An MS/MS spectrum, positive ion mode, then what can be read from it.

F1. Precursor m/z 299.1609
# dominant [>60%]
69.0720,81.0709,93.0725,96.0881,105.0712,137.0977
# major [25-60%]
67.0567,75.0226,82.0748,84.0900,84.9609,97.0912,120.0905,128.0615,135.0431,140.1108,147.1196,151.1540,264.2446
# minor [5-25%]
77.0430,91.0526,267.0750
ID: Tentative composition C17H24NaO3+. Another ion of the same compound would help confirm this. Retention 407 s.

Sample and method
Source given for the study: unidentified soil organisms
Acquired on: TripleTOF 5600
Method: positive mode, TripleTOF 5600
Material: soil
Study: Nitrogen deposition soil samples
Tags: untargeted soil metabolomics
